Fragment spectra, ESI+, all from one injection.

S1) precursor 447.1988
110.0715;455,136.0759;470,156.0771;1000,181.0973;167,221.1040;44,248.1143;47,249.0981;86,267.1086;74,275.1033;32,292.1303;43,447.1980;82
Tentatively NC(=O)CCC(NC(=O)C(N)Cc1ccc(O)cc1)C(=O)NC(Cc1cnc[nH]1)C(=O)O or a related isomer (C20H26N6O6, [M+H]+). Eluted at 0.5 min.
Candidates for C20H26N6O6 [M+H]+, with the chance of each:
  NC(=O)CCC(NC(=O)C(N)Cc1ccc(O)cc1)C(=O)NC(Cc1cnc[nH]1)C(=O)O 0.67
  none of these 0.33
Peak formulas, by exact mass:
  m/z 447.1980 C20H27N6O6+ precursor
  m/z 292.1303 C14H18N3O4+ (C6H9N3O2 lost)
  m/z 267.1086 C11H15N4O4+ (C9H12N2O2 lost)
  m/z 249.0981 C11H13N4O3+ (C9H14N2O3 lost)
  m/z 248.1143 C11H14N5O2+ (C9H13NO4 lost)
  m/z 221.1040 C10H13N4O2+
  m/z 181.0973 C9H13N2O2+
  m/z 156.0771 C6H10N3O2+
  m/z 136.0759 C8H10NO+
  m/z 110.0715 C5H8N3+

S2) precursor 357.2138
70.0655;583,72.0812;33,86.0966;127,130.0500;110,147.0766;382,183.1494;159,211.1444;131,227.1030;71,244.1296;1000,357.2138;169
Tentatively Ile-Pro-Gln, CCC(C)C(N)C(=O)N1CCCC1C(=O)NC(CCC(N)=O)C(=O)O or a related isomer (C16H28N4O5, [M+H]+). Eluted at 0.6 min.
Candidates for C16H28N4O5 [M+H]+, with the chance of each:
  Leu-Pro-Gln, CC(C)CC(N)C(=O)N1CCCC1C(=O)NC(CCC(N)=O)C(=O)O 0.24
  Ile-Pro-Gln, CCC(C)C(N)C(=O)N1CCCC1C(=O)NC(CCC(N)=O)C(=O)O 0.15
  none of these 0.61
Peak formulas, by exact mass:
  m/z 357.2138 C16H29N4O5+ precursor
  m/z 244.1296 C10H18N3O4+ (C6H11NO lost)
  m/z 227.1030 C10H15N2O4+ (C6H14N2O lost)
  m/z 211.1444 C11H19N2O2+ (C5H10N2O3 lost)
  m/z 183.1494 C10H19N2O+ (C6H10N2O4 lost)
  m/z 147.0766 C5H11N2O3+
  m/z 130.0500 C5H8NO3+
  m/z 86.0966 C5H12N+
  m/z 70.0655 C4H8N+

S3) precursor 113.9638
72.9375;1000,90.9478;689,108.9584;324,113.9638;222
Probably not a sample metabolite as such: iron adduct ion, FeC2H4NO+. Eluted at 0.4 min.

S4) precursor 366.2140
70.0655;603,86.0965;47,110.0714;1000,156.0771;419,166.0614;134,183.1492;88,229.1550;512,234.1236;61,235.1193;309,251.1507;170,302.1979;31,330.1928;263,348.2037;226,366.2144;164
C17H28N5O4+; most likely C17H27N5O4 as [M+H]+. No structure assigned. Eluted at 0.4 min.
Candidates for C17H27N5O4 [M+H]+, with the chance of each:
  CC(C)CC(NC(=O)C1CCCN1C(=O)C(N)Cc1cnc[nH]1)C(=O)O 0.28
  CCC(C)C(NC(=O)C1CCCN1C(=O)C(N)Cc1cnc[nH]1)C(=O)O 0.17
  none of these 0.55
Peak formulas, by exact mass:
  m/z 366.2144 C17H28N5O4+ precursor
  m/z 348.2037 C17H26N5O3+ (H2O lost)
  m/z 330.1928 C17H24N5O2+ (2 H2O lost)
  m/z 251.1507 C12H19N4O2+ (C5H9NO2 lost)
  m/z 235.1193 C11H15N4O2+ (C6H13NO2 lost)
  m/z 234.1236 C12H16N3O2+ (C5H12N2O2 lost)
  m/z 229.1550 C11H21N2O3+ (C6H7N3O lost)
  m/z 183.1492 C10H19N2O+ (C7H9N3O3 lost)
  m/z 166.0614 C7H8N3O2+
  m/z 156.0771 C6H10N3O2+
  m/z 110.0714 C5H8N3+
  m/z 86.0965 C5H12N+
  m/z 70.0655 C4H8N+

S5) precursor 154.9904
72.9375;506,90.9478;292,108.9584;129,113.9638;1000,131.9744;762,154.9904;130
Likely inorganic or metal-containing ion. Eluted at 0.1 min.

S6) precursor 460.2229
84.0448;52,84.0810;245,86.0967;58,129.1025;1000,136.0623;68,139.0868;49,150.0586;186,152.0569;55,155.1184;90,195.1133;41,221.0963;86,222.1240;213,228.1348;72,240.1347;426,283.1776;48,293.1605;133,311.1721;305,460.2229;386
C19H34N5O6S+; most likely C19H33N5O6S as [M+H]+. No structure assigned. Eluted at 0.6 min.
Candidates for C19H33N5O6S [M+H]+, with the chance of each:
  CSCCC(NC(=O)C(C)NC(=O)C(CCCCN)NC(=O)C1CCC(=O)N1)C(=O)O (in silico) 0.15
  none of these 0.85
Peak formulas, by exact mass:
  m/z 460.2229 C19H34N5O6S+ precursor
  m/z 311.1721 C14H23N4O4+ (C5H11NO2S lost)
  m/z 293.1605 C14H21N4O3+ (C5H13NO3S lost)
  m/z 283.1776 C13H23N4O3+ (C6H11NO3S lost)
  m/z 240.1347 C11H18N3O3+
  m/z 228.1348 C10H18N3O3+
  m/z 222.1240 C11H16N3O2+
  m/z 195.1133 C10H15N2O2+
  m/z 155.1184 C8H15N2O+
  m/z 152.0569 C5H6N5O+
  m/z 150.0586 C5H12NO2S+
  m/z 139.0868 C7H11N2O+
  m/z 136.0623 C5H6N5+
  m/z 129.1025 C6H13N2O+
  m/z 86.0967 C5H12N+
  m/z 84.0810 C5H10N+
  m/z 84.0448 C4H6NO+

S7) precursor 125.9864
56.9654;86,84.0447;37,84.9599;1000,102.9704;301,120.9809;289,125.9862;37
Probably not a sample metabolite as such: calcium adduct ion, CaC3H4NO2+. Eluted at 0.4 min.

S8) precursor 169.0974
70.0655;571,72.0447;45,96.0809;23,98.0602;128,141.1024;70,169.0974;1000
[M+H]+ of C8H12N2O2, probably Cyclo(-Ala-Pro), CC1N=C(O)C2CCCN2C1=O. Eluted at 0.5 min.
Candidates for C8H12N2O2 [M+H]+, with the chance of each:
  Cyclo(-Ala-Pro), CC1N=C(O)C2CCCN2C1=O 0.71
  none of these 0.29
Peak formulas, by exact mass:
  m/z 169.0974 C8H13N2O2+ precursor
  m/z 141.1024 C7H13N2O+ (CO lost)
  m/z 98.0602 C5H8NO+ (C3H5NO lost)
  m/z 96.0809 C6H10N+ (C2H3NO2 lost)
  m/z 72.0447 C3H6NO+ (C5H7NO lost)
  m/z 70.0655 C4H8N+ pyrrolinium (proline/pyrrolidine immonium)

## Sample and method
Organism listed for the study: Bacteria
MS platform: Q Exactive
Preparation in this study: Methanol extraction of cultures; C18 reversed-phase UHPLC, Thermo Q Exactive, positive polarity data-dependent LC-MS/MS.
This injection: strain: JB232
Data set: Cheese culture extracts 20190516
Accession: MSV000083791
